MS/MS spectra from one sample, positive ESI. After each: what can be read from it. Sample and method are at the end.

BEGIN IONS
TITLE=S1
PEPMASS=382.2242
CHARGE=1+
347.185 27 C20H27O5+ (loss of H2O + NH3)
329.174 64 C20H25O4+ (loss of 2 H2O + NH3)
311.164 36 C20H23O3+ (loss of H9NO3)
283.169 72 C19H23O2+ (loss of CH9NO4)
265.158 100 C19H21O+
120.081 44
110.071 28
86.096 75
72.081 31
70.065 45
END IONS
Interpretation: Tentative composition C20H32NO6+. This scan alone may not settle the call. (p = 0.74). Retention 2.5 min.

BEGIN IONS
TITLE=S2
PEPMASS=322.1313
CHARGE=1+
304.120 18 C13H22NO5S+ (loss of H2O)
182.081 11 C9H12NO3+
180.110 13
179.107 100 C11H15O2+
164.070 12 C9H10NO2+
151.112 91 C10H15O+
133.101 17 C10H13+
126.022 27 C2H8NO3S+
107.086 18 C8H11+
86.096 12 C5H12N+
END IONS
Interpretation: Tentative composition C13H24NO6S+. (p = 0.73). Retention 2.5 min.

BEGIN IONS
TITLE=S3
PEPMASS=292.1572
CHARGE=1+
292.157 26 C13H26NO4S+ precursor
167.143 13 C11H19O+
149.133 15 C11H17+
126.022 100 C2H8NO3S+
121.101 7 C9H13+
107.086 8 C8H11+
93.070 9 C7H9+
86.096 8 C5H12N+
83.086 12 C6H11+
69.070 8 C5H9+
END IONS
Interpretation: Tentatively the lipid FA 11:1 amide of taurine (C13H25NO4S, [M+H]+). (p = 0.78). Retention 2.6 min.

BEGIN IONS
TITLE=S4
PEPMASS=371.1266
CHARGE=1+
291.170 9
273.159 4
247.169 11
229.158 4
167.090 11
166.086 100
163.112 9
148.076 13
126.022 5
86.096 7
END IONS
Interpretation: By mass alone: 86.096 C5H12N+. Candidate ion formulas, none certain: C16H23N2O6S+, score 0.19. Retention 2.6 min.

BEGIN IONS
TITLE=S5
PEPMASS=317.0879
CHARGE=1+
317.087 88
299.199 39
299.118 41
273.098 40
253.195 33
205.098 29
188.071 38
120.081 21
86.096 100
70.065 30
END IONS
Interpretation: Mass differences fit CO2 to 273.098. By mass alone: 120.081 C8H10N+, 86.096 C5H12N+, 70.065 C4H8N+. Possible markers: 120.081 (phenylalanine immonium), 86.096 (leucine or isoleucine immonium), 70.065 (proline immonium). Retention 2.6 min.

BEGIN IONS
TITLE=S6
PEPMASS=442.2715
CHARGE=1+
442.270 54 C25H36N3O4+ precursor
207.121 15
206.118 100 C12H16NO2+
205.134 17 C12H17N2O+
136.076 13 C8H10NO+
120.081 13 C8H10N+
107.049 14 C7H7O+
86.096 46 C5H12N+
72.081 72 C4H10N+
70.065 25 C4H8N+
END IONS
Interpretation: C25H36N3O4+; most likely C25H35N3O4 as [M+H]+. No structure assigned. Likely class: Phenols. (p = 0.85). Retention 2.4 min.
Chance of each structure for C25H35N3O4 [M+H]+: NCCCCN(CCCNC(=O)CCc1ccc(O)cc1)C(=O)CCc1ccc(O)cc1 (in silico) 0.09; O=C(CCc1ccc(O)cc1)NCCCCNCCCNC(=O)CCc1ccc(O)cc1 (in silico) 0.05; something else 0.86

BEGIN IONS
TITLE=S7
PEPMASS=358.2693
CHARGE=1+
245.186 4 C12H25N2O3+
234.079 3
227.175 13 C12H23N2O2+
200.184 6
199.181 42 C11H23N2O+
138.063 4
137.060 43 C8H9O2+
126.022 5
87.100 6
86.096 100 C5H12N+
END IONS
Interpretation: C18H36N3O4+; most likely C18H35N3O4 as [M+H]+. No structure assigned. (p = 0.95). Retention 2.6 min.
Chance of each structure for C18H35N3O4 [M+H]+: Leu-leu-leu, CC(C)CC(N)C(=O)NC(CC(C)C)C(=O)NC(CC(C)C)C(=O)O 0.15; Ile-Ile-Ile, CCC(C)C(N)C(=O)NC(C(=O)NC(C(=O)O)C(C)CC)C(C)CC 0.04; something else 0.81

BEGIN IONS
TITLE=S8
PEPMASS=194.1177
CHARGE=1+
194.118 100 C11H16NO2+ precursor
182.068 15
167.107 22 C10H15O2+ (loss of HCN)
150.091 17 C9H12NO+ (loss of C2H4O)
149.096 17 C10H13O+ (loss of CH3NO)
139.112 15 C9H15O+ (loss of C2HNO)
136.076 22 C8H10NO+ (loss of C3H6O)
135.044 44 C8H7O2+ (loss of C3H9N)
121.101 14 C9H13+ (loss of C2H3NO2)
108.081 62 C7H10N+ (loss of C4H6O2)
END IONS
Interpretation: C11H16NO2+; most likely C11H15NO2 as [M+H]+. No structure assigned. (p = 0.82). Retention 2.7 min.

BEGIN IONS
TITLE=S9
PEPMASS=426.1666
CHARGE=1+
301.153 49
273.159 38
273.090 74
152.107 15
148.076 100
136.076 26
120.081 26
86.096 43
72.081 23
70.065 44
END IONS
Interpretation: By mass alone: 120.081 C8H10N+, 86.096 C5H12N+, 72.081 C4H10N+, 70.065 C4H8N+. Possible markers: 120.081 (phenylalanine immonium), 70.065 (proline immonium). Candidate ion formulas, none certain: C22H24N3O6+, score 0.16. Retention 2.5 min.

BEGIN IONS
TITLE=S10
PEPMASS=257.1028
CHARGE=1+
257.103 100 C13H13N4O2+ precursor
215.101 3
214.098 21 C12H12N3O+ (loss of HNCO)
187.106 5
186.103 36 C11H12N3+ (loss of C2HNO2)
120.081 2 C8H10N+
110.071 2 C5H8N3+
86.096 4
72.081 2
70.065 2 C4H8N+
END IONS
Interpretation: Likely Lumiflavin, Cc1cc2nc3c(O)nc(=O)nc-3n(C)c2cc1C (C13H12N4O2, [M+H]+). Likely class: Pteridines and derivatives. (p = 0.80). Retention 2.5 min.
Chance of each structure for C13H12N4O2 [M+H]+: Lumiflavin, Cc1cc2nc3c(O)nc(=O)nc-3n(C)c2cc1C 0.80; something else 0.20

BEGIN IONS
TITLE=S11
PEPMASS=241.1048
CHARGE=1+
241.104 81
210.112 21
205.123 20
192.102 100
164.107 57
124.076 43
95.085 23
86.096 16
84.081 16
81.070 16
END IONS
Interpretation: By mass alone: 95.085 C7H11+, 86.096 C5H12N+, 84.081 C5H10N+, 81.070 C6H9+. Possible markers: 86.096 (leucine or isoleucine immonium), 84.081 (lysine or pipecolate immonium). Retention 2.6 min.

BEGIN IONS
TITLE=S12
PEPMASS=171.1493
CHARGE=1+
171.149 100 C9H19N2O+ precursor
150.014 41
148.977 22
130.966 10
122.019 21
109.102 10
89.071 87 C3H9N2O+ (loss of C6H10)
86.096 13 C5H12N+ (loss of C4H7NO)
83.086 16 C6H11+ (loss of C3H8N2O)
72.045 65 C3H6NO+ (loss of C6H13N)
END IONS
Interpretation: Tentatively 3-Cyclohexyl-1,1-dimethylurea, CN(C)C(=O)NC1CCCCC1 (C9H18N2O, [M+H]+). (p = 0.61). Retention 2.6 min.
Chance of each structure for C9H18N2O [M+H]+: 3-Cyclohexyl-1,1-dimethylurea, CN(C)C(=O)NC1CCCCC1 0.61; something else 0.39

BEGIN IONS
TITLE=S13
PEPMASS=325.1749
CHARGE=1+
183.085 7
182.081 63 C9H12NO3+
165.074 11
164.070 100 C9H10NO2+
136.076 11 C8H10NO+
126.091 5 C7H12NO+
126.022 3
120.081 2
86.096 2
83.086 3
END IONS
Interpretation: Tentative composition C16H25N2O5+. This spectrum alone may not be enough to confirm it. (p = 0.72). Retention 2.7 min.

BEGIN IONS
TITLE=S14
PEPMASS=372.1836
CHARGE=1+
372.184 44 C18H30NO5S+ precursor
247.169 100 C16H23O2+
229.158 32 C16H21O+
219.174 31 C15H23O+
187.148 25 C14H19+
166.086 65 C9H12NO2+
163.112 74 C11H15O+
145.101 23 C11H13+
126.022 37 C2H8NO3S+
86.096 45 C5H12N+
END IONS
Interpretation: C18H30NO5S+; most likely C18H29NO5S as [M+H]+. No structure assigned. (p = 0.77). Retention 2.6 min.

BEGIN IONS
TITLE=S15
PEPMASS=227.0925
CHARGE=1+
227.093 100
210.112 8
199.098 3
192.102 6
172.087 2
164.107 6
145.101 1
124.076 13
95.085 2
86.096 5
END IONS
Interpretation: Mass differences fit CO to 199.098. By mass alone: 145.101 C11H13+, 95.085 C7H11+, 86.096 C5H12N+. Possible markers: 86.096 (leucine or isoleucine immonium). Retention 2.6 min.

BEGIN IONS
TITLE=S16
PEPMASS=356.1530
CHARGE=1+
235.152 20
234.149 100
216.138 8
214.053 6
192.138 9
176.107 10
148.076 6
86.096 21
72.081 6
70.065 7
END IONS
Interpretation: By mass alone: 86.096 C5H12N+, 72.081 C4H10N+, 70.065 C4H8N+. Possible markers: 86.096 (leucine or isoleucine immonium). Candidate ion formulas, none certain: C17H26NO5S+, score 0.38. Retention 2.4 min.

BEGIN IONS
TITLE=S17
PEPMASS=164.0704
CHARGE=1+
164.070 27 C9H10NO2+ precursor
148.039 3
140.071 3
139.982 3
137.079 11
136.076 100 C8H10NO+ (loss of CO)
120.081 5 C8H10N+ (loss of CO2)
120.045 5 C7H6NO+ (loss of C2H4O)
117.091 3
73.065 13
END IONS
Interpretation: Tentatively Tyrosine, NC(Cc1ccc(O)cc1)C(=O)O or a related isomer (C9H11NO3, [M+H-H2O]+). This scan alone may not settle the call. (p = 0.54). Retention 2.4 min.

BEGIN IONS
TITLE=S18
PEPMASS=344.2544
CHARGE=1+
245.185 5 C12H25N2O3+ (loss of C5H9NO)
214.163 3
213.160 24 C11H21N2O2+
204.063 6
199.181 4
186.168 9
185.165 72 C10H21N2O+
87.100 6
86.096 100 C5H12N+
72.081 41 C4H10N+
END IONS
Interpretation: Tentatively Val-Leu-Ile, CCC(C)C(NC(=O)C(CC(C)C)NC(=O)C(N)C(C)C)C(=O)O or a related isomer (C17H33N3O4, [M+H]+). Likely class: Polypeptides. (p = 0.52). Retention 2.4 min.
Chance of each structure for C17H33N3O4 [M+H]+: Val-Ile-Ile, CCC(C)C(NC(=O)C(NC(=O)C(N)C(C)C)C(C)CC)C(=O)O 0.06; Val-Ile-Leu, CCC(C)C(NC(=O)C(N)C(C)C)C(=O)NC(CC(C)C)C(=O)O 0.04; Val-Leu-Ile, CCC(C)C(NC(=O)C(CC(C)C)NC(=O)C(N)C(C)C)C(=O)O 0.03; something else 0.87

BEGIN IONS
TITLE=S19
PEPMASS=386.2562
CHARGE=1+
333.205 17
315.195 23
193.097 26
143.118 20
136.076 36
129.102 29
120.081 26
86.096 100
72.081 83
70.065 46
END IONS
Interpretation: By mass alone: 120.081 C8H10N+, 86.096 C5H12N+, 72.081 C4H10N+, 70.065 C4H8N+. Possible markers: 120.081 (phenylalanine immonium), 86.096 (leucine or isoleucine immonium), 70.065 (proline immonium). Retention 2.4 min.

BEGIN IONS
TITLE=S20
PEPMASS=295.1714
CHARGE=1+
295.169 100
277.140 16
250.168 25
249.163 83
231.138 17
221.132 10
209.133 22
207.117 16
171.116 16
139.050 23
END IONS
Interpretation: No annotation. Retention 2.5 min.

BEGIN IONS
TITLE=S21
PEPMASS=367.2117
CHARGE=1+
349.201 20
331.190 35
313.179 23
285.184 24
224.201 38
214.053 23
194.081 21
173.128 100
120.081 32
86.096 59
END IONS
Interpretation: Mass differences fit H2O to 349.201, 2 H2O to 331.190, 3 H2O to 313.179. By mass alone: 120.081 C8H10N+, 86.096 C5H12N+. Possible markers: 120.081 (phenylalanine immonium), 86.096 (leucine or isoleucine immonium). Retention 2.6 min.

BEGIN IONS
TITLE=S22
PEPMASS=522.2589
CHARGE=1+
214.158 22 C15H20N+
197.129 53 C10H17N2O2+
196.145 30 C10H18N3O+
169.136 21
166.086 30 C9H12NO2+
136.076 26 C8H10NO+
120.081 57 C8H10N+
86.096 100 C5H12N+
72.081 33 C4H10N+
70.065 67 C4H8N+
END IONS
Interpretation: Tentative composition C24H36N5O8+. This scan alone may not settle the call. (p = 0.69). Retention 2.6 min.
Chance of each structure for C24H35N5O8 [M+H]+: CC(C)CC(NC(=O)C(N)CCC(N)=O)C(=O)NC(CC(=O)O)C(=O)NC(Cc1ccccc1)C(=O)O (in silico) 0.09; CCC(C)C(NC(=O)C(N)CCC(N)=O)C(=O)NC(CC(=O)O)C(=O)NC(Cc1ccccc1)C(=O)O (in silico) 0.03; something else 0.88

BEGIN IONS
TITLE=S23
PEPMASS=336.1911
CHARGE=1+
182.081 47 C9H12NO3+
177.102 10 C10H13N2O+
171.113 21 C8H15N2O2+
166.086 39 C9H12NO2+
164.070 64 C9H10NO2+
143.118 100 C7H15N2O+
126.022 20
124.076 14 C7H10NO+
120.081 58 C8H10N+
86.096 75 C5H12N+
END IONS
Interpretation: Tentatively Gly-Leu-Phe, CC(C)CC(NC(=O)CN)C(=O)NC(Cc1ccccc1)C(=O)O or a related isomer (C17H25N3O4, [M+H]+). (p = 0.51). Retention 2.7 min.
Chance of each structure for C17H25N3O4 [M+H]+: Gly-Leu-Phe, CC(C)CC(NC(=O)CN)C(=O)NC(Cc1ccccc1)C(=O)O 0.14; Leu-Gly-Phe, CC(C)CC(N)C(=O)NCC(=O)NC(Cc1ccccc1)C(=O)O 0.04; Gly-Ile-Phe, CCC(C)C(NC(=O)CN)C(=O)NC(Cc1ccccc1)C(=O)O 0.04; something else 0.78

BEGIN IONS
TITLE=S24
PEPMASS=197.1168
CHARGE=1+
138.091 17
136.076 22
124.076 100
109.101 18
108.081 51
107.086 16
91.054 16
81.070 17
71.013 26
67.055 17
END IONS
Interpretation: Ion formula C11H17O3+; adduct and structure open. This scan alone may not settle the call. Some main peaks are unassigned, so the spectrum may be mixed. Retention 2.7 min.

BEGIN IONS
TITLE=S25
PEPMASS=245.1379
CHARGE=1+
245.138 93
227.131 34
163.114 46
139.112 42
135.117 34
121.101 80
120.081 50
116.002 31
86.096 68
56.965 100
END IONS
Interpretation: By mass alone: 135.117 C10H15+, 121.101 C9H13+, 120.081 C8H10N+, 86.096 C5H12N+. Possible markers: 120.081 (phenylalanine immonium), 86.096 (leucine or isoleucine immonium). Retention 2.5 min.

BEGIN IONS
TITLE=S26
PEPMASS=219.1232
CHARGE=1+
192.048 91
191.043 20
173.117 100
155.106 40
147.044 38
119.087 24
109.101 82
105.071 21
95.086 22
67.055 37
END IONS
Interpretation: Mass differences fit CH2O2 to 173.117, CH2O2 + H2O to 155.106. By mass alone: 109.101 C8H13+, 95.086 C7H11+, 67.055 C5H7+. Retention 2.6 min.

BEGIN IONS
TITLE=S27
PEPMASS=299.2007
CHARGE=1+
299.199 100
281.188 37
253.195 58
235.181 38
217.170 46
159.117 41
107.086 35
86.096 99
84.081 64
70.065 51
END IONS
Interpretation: Mass differences fit CH2O2 to 253.195. By mass alone: 159.117 C12H15+, 107.086 C8H11+, 86.096 C5H12N+, 84.081 C5H10N+, 70.065 C4H8N+. Possible markers: 86.096 (leucine or isoleucine immonium), 84.081 (lysine or pipecolate immonium), 70.065 (proline immonium). Retention 2.6 min.

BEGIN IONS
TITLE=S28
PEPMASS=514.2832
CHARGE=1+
460.252 25 C26H38NO4S+ (loss of 3 H2O)
336.239 22
335.236 80 C24H31O+
208.064 59 C7H14NO4S+
205.086 26 C12H13O3+
126.022 100 C2H8NO3S+
120.081 69 C8H10N+
86.096 85 C5H12N+
72.081 38 C4H10N+
70.065 47 C4H8N+
END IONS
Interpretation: Tentatively CC(CCC(=O)NCCS(=O)(=O)O)C1CCC2C3C(O)CC4CC(O)CCC4(C)C3CC(=O)C12C or a related isomer (C26H43NO7S, [M+H]+). Likely class: Steroids and steroid derivatives. This scan alone may not settle the call. (p = 0.63). Retention 2.6 min.
Chance of each structure for C26H43NO7S [M+H]+: CC(CCC(=O)NCCS(=O)(=O)O)C1CCC2C3C(O)CC4CC(O)CCC4(C)C3CC(=O)C12C 0.40; CC(CCC(=O)NCCS(=O)(=O)O)C1CC(O)C2C3CCC4CC(O)CCC4(C)C3CC(=O)C12C (in silico) 0.03; something else 0.57

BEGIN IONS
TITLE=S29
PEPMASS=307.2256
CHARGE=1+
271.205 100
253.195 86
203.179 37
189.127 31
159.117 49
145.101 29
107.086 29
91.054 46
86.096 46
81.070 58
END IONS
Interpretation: Mass differences fit 2 H2O to 271.205, 3 H2O to 253.195. By mass alone: 159.117 C12H15+, 145.101 C11H13+, 107.086 C8H11+, 91.054 C7H7+, 86.096 C5H12N+, 81.070 C6H9+. Possible markers: 91.054 (benzyl or tropylium), 86.096 (leucine or isoleucine immonium). Retention 2.5 min.

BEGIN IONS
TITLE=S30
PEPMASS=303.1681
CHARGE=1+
181.105 12
180.102 100 C10H14NO2+
179.107 19 C11H15O2+
164.070 21 C9H10NO2+
151.112 12 C10H15O+
146.027 8
126.022 7
124.076 27 C7H10NO+
107.086 7 C8H11+
86.096 11 C5H12N+
END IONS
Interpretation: Tentative composition C17H23N2O3+. This scan alone may not settle the call. (p = 0.64). Retention 2.5 min.

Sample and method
Species: Mus musculus
Instrument: Q-Exactive
Preparation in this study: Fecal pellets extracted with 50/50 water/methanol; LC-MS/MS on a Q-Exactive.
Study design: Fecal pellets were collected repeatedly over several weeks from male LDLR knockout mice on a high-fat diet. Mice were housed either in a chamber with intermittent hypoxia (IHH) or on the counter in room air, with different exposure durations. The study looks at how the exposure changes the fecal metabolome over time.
Genotype: LDLR knockout
Dose: 4 weeks
Material: feces
Setting: In chamber
Time: collection 4
Extract: 50/50 water/methanol
Cage: 10
Treatment: intermittent hypoxia (IHH)
Latitude and longitude as deposited: 32.84 N, 117.26 W
Medium: high-fat diet
Project: Mouse Fecal Metabolites
